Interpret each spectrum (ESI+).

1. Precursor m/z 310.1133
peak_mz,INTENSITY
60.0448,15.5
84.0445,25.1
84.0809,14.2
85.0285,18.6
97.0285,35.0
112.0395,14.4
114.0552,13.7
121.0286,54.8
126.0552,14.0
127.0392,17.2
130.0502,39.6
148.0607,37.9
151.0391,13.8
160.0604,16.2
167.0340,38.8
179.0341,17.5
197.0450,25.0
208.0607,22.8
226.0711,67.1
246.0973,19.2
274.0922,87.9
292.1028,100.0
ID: Tentatively N-acetylneuraminate, CC(=O)NC1C(O)CC(O)(C(=O)O)OC1C(O)C(O)CO (C11H19NO9, [M+H]+). Estimated probability 0.61. Observed at 0.3 min.
Peak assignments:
  292.1028 = C11H18NO8+ loss of H2O
  274.0922 = C11H16NO7+ loss of 2 H2O
  246.0973 = C10H16NO6+ loss of CH2O2 + H2O
  226.0711 = C10H12NO5+ loss of CH8O4
  208.0607 = C10H10NO4+ loss of CH10O5
  197.0450 = C9H9O5+ loss of C2H11NO4
  179.0341 = C9H7O4+ loss of C2H13NO5
  167.0340 = C8H7O4+ loss of C3H13NO5
  160.0604 = C6H10NO4+ loss of C5H10O5
  151.0391 = C8H7O3+ loss of C3H13NO6
  148.0607 = C5H10NO4+ loss of C6H10O5
  130.0502 = C5H8NO3+ loss of C6H12O6
  127.0392 = C6H7O3+ loss of C5H13NO6
  126.0552 = C6H8NO2+ loss of C5H12O7
  121.0286 = C7H5O2+ loss of C4H15NO7
  114.0552 = C5H8NO2+ loss of C6H12O7
  112.0395 = C5H6NO2+ loss of C6H14O7
  97.0285 = C5H5O2+
  85.0285 = C4H5O2+
  84.0809 = C5H10N+
  84.0445 = C4H6NO+
  60.0448 = C2H6NO+
Ranked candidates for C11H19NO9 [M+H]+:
  N-acetylneuraminate, CC(=O)NC1C(O)CC(O)(C(=O)O)OC1C(O)C(O)CO: 0.61
  Aceneuramic acid, CC(=O)NC(C(O)CC(=O)C(=O)O)C(O)C(O)C(O)CO: 0.08
  CC(=O)NC(C(O)C(O)CO)C1OC(O)(C(=O)O)CC1O: 0.04
  CC(=O)NC1C(O)CC2(OC1C(O)C(O)CO)OC2(O)O: 0.03
  none of these: 0.24

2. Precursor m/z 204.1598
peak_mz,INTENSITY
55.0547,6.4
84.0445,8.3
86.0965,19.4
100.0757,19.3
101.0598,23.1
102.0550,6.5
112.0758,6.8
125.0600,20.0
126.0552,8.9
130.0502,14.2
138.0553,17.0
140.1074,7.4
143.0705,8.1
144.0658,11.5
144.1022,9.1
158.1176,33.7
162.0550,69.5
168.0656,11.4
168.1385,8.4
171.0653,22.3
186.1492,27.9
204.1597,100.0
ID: Tentative composition C10H22NO3+. This scan alone may not settle the call. Observed at 0.5 min.

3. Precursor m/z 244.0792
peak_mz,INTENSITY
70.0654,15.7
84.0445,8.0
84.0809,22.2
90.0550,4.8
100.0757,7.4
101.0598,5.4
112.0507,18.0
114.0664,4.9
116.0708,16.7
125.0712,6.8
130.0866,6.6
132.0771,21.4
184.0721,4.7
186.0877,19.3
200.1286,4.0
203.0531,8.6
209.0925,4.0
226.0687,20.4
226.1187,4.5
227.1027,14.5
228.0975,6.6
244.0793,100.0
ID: Tentative composition C8H15NNaO6+. Observed at 0.3 min.

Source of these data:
Organism: Homo sapiens
Mass spectrometer: Q Exactive
Study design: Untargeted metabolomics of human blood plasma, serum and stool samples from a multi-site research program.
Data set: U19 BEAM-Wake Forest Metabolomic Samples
Tags: Serum, Plasma, Fecal
